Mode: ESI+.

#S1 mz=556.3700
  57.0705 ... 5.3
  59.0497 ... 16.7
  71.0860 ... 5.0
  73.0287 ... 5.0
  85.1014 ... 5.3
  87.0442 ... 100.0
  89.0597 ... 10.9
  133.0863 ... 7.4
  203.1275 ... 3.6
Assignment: Candidate ion formulas, none certain: C26H54NO11+ (97% of fragment height). Top candidate: [M+NH4]+ of C26H50O11. Under C26H54NO11+: fragments: 133.0863 C6H13O3+, 89.0597 C4H9O2+, 87.0442 C4H7O2+, 85.1014 C6H13+, 73.0287 C3H5O2+, 71.0860 C5H11+, 59.0497 C3H7O+, 57.0705 C4H9+. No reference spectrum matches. RT 6.6 min.

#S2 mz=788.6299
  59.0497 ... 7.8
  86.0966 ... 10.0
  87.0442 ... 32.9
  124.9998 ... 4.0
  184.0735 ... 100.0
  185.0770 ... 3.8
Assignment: Fragments with one fitting formula: 87.0442 C4H7O2+, 86.0966 C5H12N+, 59.0497 C3H7O+. No formula scored well. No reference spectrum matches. RT 6.6 min.

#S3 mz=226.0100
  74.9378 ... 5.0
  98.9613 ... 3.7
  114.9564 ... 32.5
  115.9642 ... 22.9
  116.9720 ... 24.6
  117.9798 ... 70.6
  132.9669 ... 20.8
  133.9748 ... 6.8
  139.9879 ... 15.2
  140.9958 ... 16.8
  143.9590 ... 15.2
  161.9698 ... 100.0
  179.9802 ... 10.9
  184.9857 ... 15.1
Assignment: Likely inorganic or metal-containing ion. (p = 0.80). RT 6.6 min.

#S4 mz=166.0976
  81.0451 ... 3.8
  83.0606 ... 19.7 (C4H7N2+ (loss of C4H5NO))
  84.9458 ... 5.7
  95.0606 ... 4.6 (C5H7N2+ (loss of C3H5NO))
  102.9564 ... 5.5
  107.0606 ... 6.1 (C6H7N2+ (loss of C2H5NO))
  109.0762 ... 4.6 (C6H9N2+ (loss of C2H3NO))
  116.9722 ... 5.2
  122.0714 ... 52.3 (C6H8N3+ (loss of C2H4O))
  123.0667 ... 3.7
  123.0747 ... 4.6
  124.0870 ... 100.0 (C6H10N3+ (loss of C2H2O))
  125.0823 ... 91.5
  125.9722 ... 8.7
  138.1027 ... 4.7 (C7H12N3+ (loss of CO))
  148.0869 ... 8.2 (C8H10N3+ (loss of H2O))
  150.1031 ... 3.9
  166.0977 ... 35.5 (C8H12N3O+ precursor)
Assignment: C8H12N3O+; most likely C8H11N3O as [M+H]+. No structure assigned. (p = 0.87). RT 6.6 min.
Candidates for C8H11N3O [M+H]+, with the chance of each: N-[(2-methylpyrimidin-4-yl)methyl]acetamide, CC(=O)NCc1ccnc(C)n1, p=0.05; CC(=O)Cc1cnc(C)nc1N (in silico), p=0.05; Cc1ncc(CCC=O)c(N)n1 (in silico), p=0.03; none of these, p=0.87

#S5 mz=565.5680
  57.0705 ... 6.1 (C4H9+)
  71.0859 ... 6.6 (C5H11+)
  89.0599 ... 10.4
  281.2953 ... 27.9 (C18H37N2+)
  282.2784 ... 97.4 (C18H36NO+)
  283.2815 ... 5.9
  299.3053 ... 21.9 (C18H39N2O+)
  309.3262 ... 27.0 (C20H41N2+)
  310.3096 ... 100.0 (C20H40NO+)
  311.3154 ... 5.1
  327.3372 ... 19.2 (C20H43N2O+)
  565.5663 ... 9.7 (C36H73N2O2+ precursor)
Assignment: [M+H]+ of C36H72N2O2; probably N-[2-(hexadecanoylamino)ethyl]octadecanamide, CCCCCCCCCCCCCCCCCC(=O)NCCNC(=O)CCCCCCCCCCCCCCC or a near isomer. Likely class: Fatty Acyls. (p = 0.73). RT 6.6 min.
Candidates for C36H72N2O2 [M+H]+, with the chance of each: N-[2-(hexadecanoylamino)ethyl]octadecanamide, CCCCCCCCCCCCCCCCCC(=O)NCCNC(=O)CCCCCCCCCCCCCCC, p=0.73; none of these, p=0.27

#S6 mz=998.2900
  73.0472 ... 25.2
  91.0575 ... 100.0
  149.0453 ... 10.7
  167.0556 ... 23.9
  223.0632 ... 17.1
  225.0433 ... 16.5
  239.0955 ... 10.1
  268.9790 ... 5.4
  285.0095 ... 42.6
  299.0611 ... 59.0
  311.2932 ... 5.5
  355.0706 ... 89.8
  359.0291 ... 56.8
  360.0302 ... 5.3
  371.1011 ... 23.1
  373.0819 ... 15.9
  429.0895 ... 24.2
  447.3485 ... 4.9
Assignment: Likely siloxane background ion. (p = 0.95). RT 6.6 min.

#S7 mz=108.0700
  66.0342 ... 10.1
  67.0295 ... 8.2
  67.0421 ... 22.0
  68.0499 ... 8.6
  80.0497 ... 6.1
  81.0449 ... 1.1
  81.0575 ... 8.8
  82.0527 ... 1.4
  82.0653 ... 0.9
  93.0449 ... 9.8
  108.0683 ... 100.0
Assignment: Fragments with one fitting formula: 93.0449 C5H5N2+, 81.0449 C4H5N2+, 80.0497 C5H6N+, 68.0499 C4H6N+, 67.0295 C3H3N2+, 66.0342 C4H4N+. No formula scored well. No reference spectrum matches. RT 6.6 min.

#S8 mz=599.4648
  57.0704 ... 5.0 (C4H9+)
  71.0860 ... 7.5 (C5H11+)
  73.0289 ... 6.9 (C3H5O2+)
  81.0701 ... 13.1 (C6H9+)
  85.1012 ... 4.4 (C6H13+)
  89.0599 ... 7.4
  95.0857 ... 3.7
  133.0861 ... 4.8
  411.3625 ... 100.0 (C29H47O+ (loss of C9H16O4))
  412.3668 ... 10.4
Assignment: C38H63O5+; most likely C38H62O5 as [M+H]+. No structure assigned. Likely class: Steroids and steroid derivatives. (p = 0.78). RT 6.7 min.
Candidates for C38H62O5 [M+H]+, with the chance of each: CCC(CCC(C)C1CCC2C3C(=O)C=C4CC(OC(=O)CCCCCCCC(=O)O)CCC4(C)C3CCC12C)C(C)C (in silico), p=0.13; CCCCCCCCCCCCC=CC12C(=O)OC3(C)OC4(C)OC(=O)C(=CC1CCCCCCCCCCCC)C4C32, p=0.06; none of these, p=0.81

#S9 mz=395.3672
  57.0704 ... 54.2 (C4H9+)
  71.0860 ... 55.7 (C5H11+)
  81.0703 ... 88.7 (C6H9+)
  85.1014 ... 31.3 (C6H13+)
  89.0598 ... 52.3
  95.0855 ... 53.3 (C7H11+)
  97.1013 ... 31.1 (C7H13+)
  105.0700 ... 29.2 (C8H9+)
  107.0856 ... 34.4 (C8H11+)
  109.1013 ... 31.6 (C8H13+)
  133.0862 ... 26.9
  133.1012 ... 62.5 (C10H13+)
  145.1012 ... 79.0 (C11H13+)
  147.1170 ... 39.7 (C11H15+)
  159.1174 ... 74.2 (C12H15+)
  173.1327 ... 29.2 (C13H17+)
  195.1227 ... 31.6
  395.3683 ... 100.0 (C29H47+ precursor)
Assignment: C29H47+; most likely C29H50O2 as [M+H-2H2O]+. No structure assigned. Likely class: Steroids and steroid derivatives. (p = 0.85). RT 6.7 min.

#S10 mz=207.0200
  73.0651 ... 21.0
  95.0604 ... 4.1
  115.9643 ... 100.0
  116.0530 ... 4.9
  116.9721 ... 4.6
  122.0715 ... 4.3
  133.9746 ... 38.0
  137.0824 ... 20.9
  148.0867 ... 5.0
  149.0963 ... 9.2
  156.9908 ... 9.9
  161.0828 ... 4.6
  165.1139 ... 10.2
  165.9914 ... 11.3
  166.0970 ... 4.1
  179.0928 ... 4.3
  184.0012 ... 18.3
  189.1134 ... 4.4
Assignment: No formula scored well. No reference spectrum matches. RT 6.7 min.

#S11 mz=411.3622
  57.0704 ... 3.5 (C4H9+)
  59.0497 ... 1.3 (C3H7O+)
  69.0702 ... 1.5 (C5H9+)
  71.0858 ... 4.2 (C5H11+)
  81.0701 ... 20.8 (C6H9+)
  83.0857 ... 1.5 (C6H11+)
  85.1014 ... 1.2 (C6H13+)
  87.0442 ... 4.3
  93.0698 ... 3.3 (C7H9+)
  95.0856 ... 7.5 (C7H11+)
  107.0492 ... 3.7 (C7H7O+)
  109.1013 ... 3.6 (C8H13+)
  121.1012 ... 2.0 (C9H13+)
  123.1169 ... 1.5 (C9H15+)
  135.1169 ... 1.2 (C10H15+)
  147.1172 ... 1.5 (C11H15+)
  157.1010 ... 3.2 (C12H13+)
  411.3622 ... 100.0 (C29H47O+ precursor)
Assignment: C29H47O+; most likely C29H46O as [M+H]+. No structure assigned. Likely class: Steroids and steroid derivatives. (p = 0.81). RT 6.7 min.
Candidates, with the chance of each: Stigmasta-3,5-dien-7-one, CCC(CCC(C)C1CCC2C3C(=O)C=C4C=CCCC4(C)C3CCC12C)C(C)C as [M+H]+, p=0.32; CCC(CCC(C)C1CCC2C3C(=O)C=C4CC(O)CCC4(C)C3CCC12C)C(C)C as [M+H-H2O]+, p=0.06; Stigmasta-4,6-dien-3-one, CCC(CCC(C)C1CCC2C3C=CC4=CC(=O)CCC4(C)C3CCC12C)C(C)C as [M+H]+, p=0.04; none of these, p=0.58

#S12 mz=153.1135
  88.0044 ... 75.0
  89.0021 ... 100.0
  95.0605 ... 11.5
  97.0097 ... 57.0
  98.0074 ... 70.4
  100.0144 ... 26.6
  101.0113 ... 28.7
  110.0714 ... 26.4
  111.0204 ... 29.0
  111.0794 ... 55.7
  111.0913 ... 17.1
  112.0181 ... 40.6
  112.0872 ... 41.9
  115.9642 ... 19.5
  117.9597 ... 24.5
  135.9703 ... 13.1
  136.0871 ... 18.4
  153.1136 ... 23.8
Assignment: Tentative composition C7H13N4+. Much of the strong signal is not assigned to this ion. RT 6.7 min.

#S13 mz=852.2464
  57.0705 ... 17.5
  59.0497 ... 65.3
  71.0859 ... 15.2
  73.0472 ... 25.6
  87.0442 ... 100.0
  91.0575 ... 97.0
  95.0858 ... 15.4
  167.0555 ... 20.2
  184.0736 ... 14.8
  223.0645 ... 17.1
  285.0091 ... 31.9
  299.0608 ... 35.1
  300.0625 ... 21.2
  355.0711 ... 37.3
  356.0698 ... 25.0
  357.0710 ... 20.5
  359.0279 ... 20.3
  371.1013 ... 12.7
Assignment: Likely siloxane background ion. This scan alone may not settle the call. (p = 0.93). RT 6.8 min.

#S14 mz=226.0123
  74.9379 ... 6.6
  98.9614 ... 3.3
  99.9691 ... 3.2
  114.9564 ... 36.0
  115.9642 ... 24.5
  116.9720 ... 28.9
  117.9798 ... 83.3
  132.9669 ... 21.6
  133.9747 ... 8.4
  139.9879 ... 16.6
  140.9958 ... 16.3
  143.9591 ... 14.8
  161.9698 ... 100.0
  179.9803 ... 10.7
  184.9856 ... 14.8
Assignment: Likely inorganic or metal-containing ion. (p = 0.80). RT 6.8 min.

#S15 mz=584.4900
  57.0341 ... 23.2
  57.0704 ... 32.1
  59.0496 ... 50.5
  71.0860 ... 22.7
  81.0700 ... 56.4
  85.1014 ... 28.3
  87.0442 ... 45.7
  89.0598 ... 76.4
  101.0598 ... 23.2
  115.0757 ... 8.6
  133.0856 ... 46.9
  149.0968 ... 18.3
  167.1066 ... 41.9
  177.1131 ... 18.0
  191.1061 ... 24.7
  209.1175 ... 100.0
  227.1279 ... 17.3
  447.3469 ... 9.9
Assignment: Fragments with one fitting formula: 149.0968 C10H13O+, 115.0757 C6H11O2+, 89.0598 C4H9O2+, 87.0442 C4H7O2+, 85.1014 C6H13+, 81.0700 C6H9+, 71.0860 C5H11+, 59.0496 C3H7O+, 57.0704 C4H9+, 57.0341 C3H5O+. No formula scored well. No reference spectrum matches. RT 6.8 min.

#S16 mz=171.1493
  55.0547 ... 5.0 (C4H7+ (loss of C5H12N2O))
  72.0447 ... 52.2 (C3H6NO+ (loss of C6H13N))
  83.0857 ... 12.7 (C6H11+ (loss of C3H8N2O))
  89.0711 ... 87.2 (C3H9N2O+ (loss of C6H10))
  111.0917 ... 3.6 (C6H11N2+ (loss of C3H8O))
  171.1493 ... 100.0 (C9H19N2O+ precursor)
Assignment: C9H19N2O+; most likely C9H18N2O as [M+H]+. No structure assigned. (p = 0.90). RT 6.8 min.
Candidates for C9H18N2O [M+H]+, with the chance of each: 3-Cyclohexyl-1,1-dimethylurea, CN(C)C(=O)NC1CCCCC1, p=0.28; none of these, p=0.72

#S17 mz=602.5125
  57.0705 ... 7.0 (C4H9+)
  71.0858 ... 8.5 (C5H11+)
  79.0545 ... 4.8 (C6H7+)
  81.0701 ... 16.1 (C6H9+)
  85.1013 ... 4.9 (C6H13+)
  95.0857 ... 18.5 (C7H11+)
  97.1013 ... 4.4 (C7H13+)
  109.1013 ... 10.3 (C8H13+)
  123.0805 ... 51.1 (C8H11O+)
  135.1165 ... 7.3 (C10H15+)
  141.0912 ... 20.8 (C8H13O2+)
  149.1328 ... 6.6 (C11H17+)
  151.0756 ... 15.0 (C9H11O2+)
  163.1485 ... 5.6 (C12H19+)
  169.0863 ... 31.2 (C9H13O3+)
  187.0967 ... 100.0 (C9H15O4+)
  283.2630 ... 5.9 (C18H35O2+)
  399.3991 ... 6.4 (C29H51+)
Assignment: C38H68NO4+; most likely C38H64O4 as [M+NH4]+. No structure assigned. (p = 0.77). RT 6.9 min.

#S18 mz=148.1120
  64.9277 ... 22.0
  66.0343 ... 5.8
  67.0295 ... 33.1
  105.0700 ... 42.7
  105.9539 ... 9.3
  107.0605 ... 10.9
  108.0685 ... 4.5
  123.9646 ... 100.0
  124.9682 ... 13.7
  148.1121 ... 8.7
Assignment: Composition C10H14N+; not identified further. This scan alone may not settle the call. Much of the strong signal is not assigned to this ion. RT 6.9 min.

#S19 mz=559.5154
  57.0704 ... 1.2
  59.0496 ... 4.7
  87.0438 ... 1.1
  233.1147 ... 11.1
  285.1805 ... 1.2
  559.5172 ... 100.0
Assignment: Fragments with one fitting formula: 87.0438 C4H7O2+, 59.0496 C3H7O+, 57.0704 C4H9+. No formula scored well. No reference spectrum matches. RT 6.9 min.

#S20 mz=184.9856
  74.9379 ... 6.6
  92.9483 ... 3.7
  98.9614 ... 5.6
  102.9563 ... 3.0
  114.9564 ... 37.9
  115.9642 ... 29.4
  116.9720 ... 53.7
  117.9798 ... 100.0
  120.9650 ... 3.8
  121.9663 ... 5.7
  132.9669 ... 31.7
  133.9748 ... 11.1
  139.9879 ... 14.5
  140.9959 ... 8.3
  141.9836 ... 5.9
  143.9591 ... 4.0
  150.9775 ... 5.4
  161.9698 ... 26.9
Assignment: Likely inorganic or metal-containing ion. (p = 0.80). RT 6.9 min.

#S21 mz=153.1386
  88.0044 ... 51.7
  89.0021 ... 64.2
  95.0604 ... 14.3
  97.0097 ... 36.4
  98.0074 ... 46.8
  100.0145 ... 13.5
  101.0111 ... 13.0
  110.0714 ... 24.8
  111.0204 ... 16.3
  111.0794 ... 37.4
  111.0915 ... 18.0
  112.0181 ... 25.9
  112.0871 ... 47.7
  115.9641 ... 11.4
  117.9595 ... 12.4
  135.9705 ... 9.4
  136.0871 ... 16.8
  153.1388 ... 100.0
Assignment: Composition C9H17N2+; not identified further. This ion alone may not settle the call. Much of the strong signal is not assigned to this ion. RT 7.0 min.

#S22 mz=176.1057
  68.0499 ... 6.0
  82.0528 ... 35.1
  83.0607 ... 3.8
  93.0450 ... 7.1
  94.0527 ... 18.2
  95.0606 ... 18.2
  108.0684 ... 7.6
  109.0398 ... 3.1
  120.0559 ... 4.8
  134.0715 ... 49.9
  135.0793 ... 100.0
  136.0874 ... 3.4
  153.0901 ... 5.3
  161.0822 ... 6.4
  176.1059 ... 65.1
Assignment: Tentative composition C9H15NNaO+. This ion alone may not settle the call. RT 7.0 min.

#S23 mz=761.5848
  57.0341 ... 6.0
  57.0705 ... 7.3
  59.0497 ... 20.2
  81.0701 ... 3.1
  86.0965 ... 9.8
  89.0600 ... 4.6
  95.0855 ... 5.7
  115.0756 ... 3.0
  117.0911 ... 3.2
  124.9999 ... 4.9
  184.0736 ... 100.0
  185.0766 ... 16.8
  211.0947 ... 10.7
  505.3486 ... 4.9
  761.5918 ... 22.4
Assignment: Fragments with one fitting formula: 95.0855 C7H11+, 86.0965 C5H12N+, 59.0497 C3H7O+, 57.0705 C4H9+, 57.0341 C3H5O+. No formula scored well. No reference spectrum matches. RT 7.0 min.

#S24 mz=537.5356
  281.2950 ... 33.0 (C18H37N2+)
  282.2788 ... 100.0 (C18H36NO+)
  283.2826 ... 6.5
  299.3053 ... 27.4 (C18H39N2O+)
  537.5363 ... 6.2 (C34H69N2O2+ precursor)
Assignment: Tentatively N-[2-(hexadecanoylamino)ethyl]hexadecanamide, CCCCCCCCCCCCCCCC(=O)NCCNC(=O)CCCCCCCCCCCCCCC or a related isomer (C34H68N2O2, [M+H]+). Likely class: Fatty Acyls. (p = 0.68). RT 7.1 min.
Candidates for C34H68N2O2 [M+H]+, with the chance of each: N-[2-(hexadecanoylamino)ethyl]hexadecanamide, CCCCCCCCCCCCCCCC(=O)NCCNC(=O)CCCCCCCCCCCCCCC, p=0.68; none of these, p=0.32

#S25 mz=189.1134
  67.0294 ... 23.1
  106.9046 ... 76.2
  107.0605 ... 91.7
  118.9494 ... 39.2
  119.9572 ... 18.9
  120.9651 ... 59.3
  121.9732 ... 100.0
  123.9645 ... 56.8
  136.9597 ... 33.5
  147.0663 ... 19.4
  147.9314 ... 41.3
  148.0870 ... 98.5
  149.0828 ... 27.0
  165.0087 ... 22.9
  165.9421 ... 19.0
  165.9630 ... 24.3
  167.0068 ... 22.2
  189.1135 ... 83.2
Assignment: Tentative composition C10H13N4+. This spectrum alone may not be enough to confirm it. Much of the strong signal is not assigned to this ion. RT 7.1 min.

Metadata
Species: Homo sapiens
Mass spectrometer: Q Exactive
Run details: method: C18 positive ESI, Q Exactive; material: arm skin; clinical group: healthy; extract: ethanol-water (9:1)
Title: Amerindians UrbanizationGradient
MassIVE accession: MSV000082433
